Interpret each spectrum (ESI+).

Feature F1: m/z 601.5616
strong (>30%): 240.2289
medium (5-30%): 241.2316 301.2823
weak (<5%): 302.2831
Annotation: Best ion formula, uncertain: C34H73N4O4+. This ion alone may not settle the call. Retention 5.0 min.

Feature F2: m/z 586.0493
strong (>30%): 475.9921 558.0157 [C23H18BrClN5O5+]
medium (5-30%): 125.9878 [C6H3ClO+•] 205.0198 211.1306 290.9259 345.9033 391.0998 [C23H18ClNO3+•] 449.2186 586.0464 [C25H22BrClN5O5+ precursor]
Annotation: Best ion formula, uncertain: C25H22BrClN5O5+. Retention 5.1 min.

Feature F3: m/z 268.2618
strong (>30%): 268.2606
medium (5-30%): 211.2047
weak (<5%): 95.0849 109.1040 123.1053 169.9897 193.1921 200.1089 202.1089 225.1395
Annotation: Ranked ion formulas (unconfirmed): C17H34NO+, score 0.30. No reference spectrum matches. Retention 5.5 min.

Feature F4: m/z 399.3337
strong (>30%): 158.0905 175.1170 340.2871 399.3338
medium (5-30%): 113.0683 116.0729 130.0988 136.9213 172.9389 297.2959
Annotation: C21H43N4O3+; most likely C21H42N4O3 as [M+H]+. No structure assigned. Retention 5.6 min.

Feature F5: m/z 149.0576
strong (>30%): 105.0312 [C5H6NaO+]
medium (5-30%): 105.0065 106.0379 133.0842 149.0546
Annotation: Best ion formula, uncertain: C7H10NaO2+. Retention 5.6 min.

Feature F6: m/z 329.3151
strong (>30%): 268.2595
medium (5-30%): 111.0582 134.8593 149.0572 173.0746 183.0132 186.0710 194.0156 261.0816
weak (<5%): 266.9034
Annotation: Best ion formula, uncertain: C19H41N2O2+. Some main peaks are unassigned, so the spectrum may be mixed. Retention 6.0 min.

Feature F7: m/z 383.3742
strong (>30%): 324.3240 383.3716 [C22H47N4O+ precursor]
medium (5-30%): 114.1001 313.2062 321.9648 322.3045 323.3429 [C21H43N2+] 325.3319 [C19H41N4+] 366.3438 367.3541
Annotation: C22H47N4O+; most likely C22H46N4O as [M+H]+. No structure assigned. This scan alone may not settle the call. Retention 6.4 min.
Structure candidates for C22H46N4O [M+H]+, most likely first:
CCCCCCCCCCCCCCCCC(=O)NCCCCNC(=N)N (in silico): 0.07
5-(diaminomethylideneamino)-N-hexadecylpentanamide, CCCCCCCCCCCCCCCCNC(=O)CCCCN=C(N)N: 0.03
other: 0.90

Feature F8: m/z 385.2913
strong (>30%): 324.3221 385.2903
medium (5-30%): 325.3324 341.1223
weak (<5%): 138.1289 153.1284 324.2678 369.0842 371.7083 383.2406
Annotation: By mass alone: 153.1284 C10H17O+, 138.1289 C9H16N+. Formula: undetermined. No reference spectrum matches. Retention 6.8 min.

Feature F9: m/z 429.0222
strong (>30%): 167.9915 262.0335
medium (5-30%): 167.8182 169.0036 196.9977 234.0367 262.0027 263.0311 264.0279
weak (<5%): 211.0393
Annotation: Ranked ion formulas (unconfirmed): C10H15N4O11P2+, score 0.22. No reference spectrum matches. Retention 6.9 min.

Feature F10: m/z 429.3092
strong (>30%): 188.0702 [C11H10NO2+]
medium (5-30%): 146.0614 [C9H8NO+] 152.1496 174.1386 226.1329 280.2682 336.3259 341.1776 345.2298 395.2143
Annotation: Best ion formula, uncertain: C26H41N2O3+. Retention 7.1 min.

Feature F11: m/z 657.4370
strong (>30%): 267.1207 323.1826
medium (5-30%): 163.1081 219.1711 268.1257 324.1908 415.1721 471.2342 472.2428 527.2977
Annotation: Best ion formula, uncertain: C39H61O8+. This scan alone may not settle the call. Retention 7.5 min.

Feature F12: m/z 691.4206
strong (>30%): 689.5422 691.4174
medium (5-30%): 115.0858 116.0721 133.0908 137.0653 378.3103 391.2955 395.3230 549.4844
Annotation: By mass alone: 115.0858 C5H11N2O+. Formula: undetermined. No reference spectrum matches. Retention 8.1 min.

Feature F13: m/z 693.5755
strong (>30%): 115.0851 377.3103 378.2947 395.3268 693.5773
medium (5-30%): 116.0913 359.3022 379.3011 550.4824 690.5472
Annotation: Formula: undetermined. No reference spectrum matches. Retention 8.5 min.

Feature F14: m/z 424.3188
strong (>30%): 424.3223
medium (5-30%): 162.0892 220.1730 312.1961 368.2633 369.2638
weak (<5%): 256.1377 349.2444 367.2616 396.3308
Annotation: Best ion formula, uncertain: C28H42NO2+. This scan alone may not settle the call. Retention 8.7 min.

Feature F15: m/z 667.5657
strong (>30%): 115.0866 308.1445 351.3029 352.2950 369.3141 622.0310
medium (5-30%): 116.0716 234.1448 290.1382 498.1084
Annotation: By mass alone: 116.0716 C5H10NO2+, 115.0866 C5H11N2O+. Formula: undetermined. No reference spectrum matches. Retention 8.7 min.

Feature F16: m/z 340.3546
strong (>30%): 340.3585 [C22H46NO+ precursor]
medium (5-30%): 256.2636 [C16H34NO+]
weak (<5%): 102.0921 [C5H12NO+] 130.1217 [C7H16NO+] 163.0765 186.1868 [C11H24NO+] 247.2377 257.2680 258.2632 338.3456
Annotation: C22H46NO+; most likely C22H45NO as [M+H]+. No structure assigned. Retention 8.9 min.
Structure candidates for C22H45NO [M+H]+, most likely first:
N-hexylhexadecanamide, CCCCCCCCCCCCCCCC(=O)NCCCCCC: 0.38
other: 0.62

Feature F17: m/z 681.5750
strong (>30%): 115.0856 [C5H11N2O+] 351.2983 [C21H39N2O2+]
medium (5-30%): 210.0736 263.1344 333.2846 352.3060 353.3061 [C22H41O3+] 369.3136 382.2177 681.5828 [C40H77N2O6+ precursor]
Annotation: Best ion formula, uncertain: C40H77N2O6+. Retention 9.0 min.
Structure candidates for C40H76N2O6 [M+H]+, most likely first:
CCCCCCCCCCCCCC(CC(=O)NC(CCCN)C(=O)O)OC(=O)C(O)CCCCCCCCC1CC1CCCCCC: 0.20
CCCCCCCCCCCCCC(CC(=O)NC(CCCN)C(=O)O)OC(=O)CC(O)CCCCCCCC1CC1CCCCCC: 0.03
other: 0.77

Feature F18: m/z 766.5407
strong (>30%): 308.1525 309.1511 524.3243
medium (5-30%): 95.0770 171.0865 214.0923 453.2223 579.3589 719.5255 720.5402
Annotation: Neutral losses: CH2O2 to 720.5402. By mass alone: 171.0865 C6H11N4O2+. Formula: undetermined. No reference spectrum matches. Retention 9.4 min.

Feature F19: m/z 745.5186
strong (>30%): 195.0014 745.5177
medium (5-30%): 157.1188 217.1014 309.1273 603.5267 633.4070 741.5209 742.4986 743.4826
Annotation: Formula: undetermined. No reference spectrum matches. Retention 9.7 min.

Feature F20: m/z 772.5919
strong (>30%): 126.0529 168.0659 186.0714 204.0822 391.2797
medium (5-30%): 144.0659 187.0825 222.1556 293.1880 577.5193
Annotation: By mass alone: 144.0659 C6H10NO3+. Formula: undetermined. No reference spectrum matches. Retention 10.0 min.

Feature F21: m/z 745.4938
strong (>30%): 195.0023 [C3H9NaO6P+]
medium (5-30%): 153.1222 261.1252 269.2245 398.2523 453.2150 521.2737 551.5107 552.5019 603.5396
Annotation: Best ion formula, uncertain: C38H75NaO10P+. Retention 12.2 min.

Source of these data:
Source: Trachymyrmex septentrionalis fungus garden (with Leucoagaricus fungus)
MS platform: maXis
This injection: extract: dichloromethane-methanol 2:1; material: fungus garden; setting: North Carolina (colony collection site); health: healthy; method: UPLC C18 reversed phase, maXis Q-TOF, ESI positive; latitude and longitude as deposited: 34.39 N, 79.00 W
Dataset: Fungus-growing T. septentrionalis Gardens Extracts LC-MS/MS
Keywords: Trachymyrmex septentrionalis
